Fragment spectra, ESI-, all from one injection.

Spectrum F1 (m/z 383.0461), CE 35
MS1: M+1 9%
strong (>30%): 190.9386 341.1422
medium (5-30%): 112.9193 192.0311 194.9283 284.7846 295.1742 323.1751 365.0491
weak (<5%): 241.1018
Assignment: Best ion formula, uncertain: C12H15O14-. Another ion of the same compound would help confirm this. Much of the strong signal is not assigned to this ion. RT = 916 s

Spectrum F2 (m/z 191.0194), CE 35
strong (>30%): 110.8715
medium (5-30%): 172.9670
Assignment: The ion is C6H7O7-. This scan alone may not settle the call. Much of the strong signal is not assigned to this ion. The spectrum may be mixed. RT = 917 s

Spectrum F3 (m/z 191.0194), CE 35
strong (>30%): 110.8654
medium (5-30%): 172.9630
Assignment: The ion is C6H7O7-. This scan alone may not settle the call. Much of the strong signal is not assigned to this ion. The spectrum may be mixed. RT = 919 s

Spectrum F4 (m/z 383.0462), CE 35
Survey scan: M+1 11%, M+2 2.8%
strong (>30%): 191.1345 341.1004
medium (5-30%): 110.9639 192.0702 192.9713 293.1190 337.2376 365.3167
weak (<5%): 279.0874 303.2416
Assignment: Best ion formula, uncertain: C12H15O14-. Another ion of the same compound would help confirm this. Much of the strong signal is not assigned to this ion. RT = 920 s

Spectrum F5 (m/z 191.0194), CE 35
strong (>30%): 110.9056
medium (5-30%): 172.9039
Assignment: The ion is C6H7O7-. This scan alone may not settle the call. Much of the strong signal is not assigned to this ion. The spectrum may be mixed. RT = 920 s

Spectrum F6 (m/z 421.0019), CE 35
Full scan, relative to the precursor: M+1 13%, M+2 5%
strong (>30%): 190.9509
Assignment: Reads as inorganic or metal-containing ion. This scan alone may not settle the call. Confidence 0.78. RT = 921 s

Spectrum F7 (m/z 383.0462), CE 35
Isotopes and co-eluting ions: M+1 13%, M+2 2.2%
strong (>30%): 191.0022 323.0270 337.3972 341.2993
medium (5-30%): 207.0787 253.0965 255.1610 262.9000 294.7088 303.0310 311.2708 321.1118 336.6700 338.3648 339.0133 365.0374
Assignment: Best ion formula, uncertain: C12H15O14-. Another ion of the same compound would help confirm this. Much of the strong signal is not assigned to this ion. RT = 922 s

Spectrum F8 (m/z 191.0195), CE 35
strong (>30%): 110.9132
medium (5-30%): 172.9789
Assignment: Best ion formula, uncertain: C6H7O7-. This scan alone may not settle the call. Much of the strong signal is not assigned to this ion. The spectrum may be mixed. RT = 922 s

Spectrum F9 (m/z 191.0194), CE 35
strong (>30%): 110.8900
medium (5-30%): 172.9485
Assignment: Best ion formula, uncertain: C6H7O7-. This scan alone may not settle the call. Much of the strong signal is not assigned to this ion. The spectrum may be mixed. RT = 925 s

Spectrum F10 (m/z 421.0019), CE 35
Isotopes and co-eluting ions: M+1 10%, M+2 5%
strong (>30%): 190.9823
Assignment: Reads as inorganic or metal-containing ion. This scan alone may not settle the call. Confidence 0.78. RT = 925 s

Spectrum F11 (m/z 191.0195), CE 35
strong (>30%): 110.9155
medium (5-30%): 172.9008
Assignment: Best ion formula, uncertain: C6H7O7-. This scan alone may not settle the call. Much of the strong signal is not assigned to this ion. The spectrum may be mixed. RT = 927 s

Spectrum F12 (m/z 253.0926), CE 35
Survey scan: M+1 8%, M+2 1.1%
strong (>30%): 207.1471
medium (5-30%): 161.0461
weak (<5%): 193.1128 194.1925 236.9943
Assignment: Best ion formula, uncertain: C9H17O8-. Much of the strong signal is not assigned to this ion. RT = 927 s

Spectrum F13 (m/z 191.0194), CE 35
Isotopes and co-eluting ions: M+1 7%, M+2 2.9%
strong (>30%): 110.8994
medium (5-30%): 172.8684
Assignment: Best ion formula, uncertain: C6H7O7-. This scan alone may not settle the call. Much of the strong signal is not assigned to this ion. RT = 929 s

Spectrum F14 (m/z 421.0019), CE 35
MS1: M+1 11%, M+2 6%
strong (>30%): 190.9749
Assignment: Reads as inorganic or metal-containing ion. This scan alone may not settle the call. Confidence 0.78. RT = 929 s

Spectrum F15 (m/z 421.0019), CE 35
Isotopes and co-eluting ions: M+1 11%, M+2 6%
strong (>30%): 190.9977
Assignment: Reads as inorganic or metal-containing ion. This scan alone may not settle the call. Confidence 0.78. RT = 931 s

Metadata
Listed for the study as a whole: Petroselinum crispum, blank sample
Acquired on: LTQ-FT (Thermo Fisher Scientific)
Sample: cultivar: Paramount; tissue: root; treatment: cultivation shelf grown; organism: Petroselinum crispum
Dataset: LC-MS analysis of parsley
Repository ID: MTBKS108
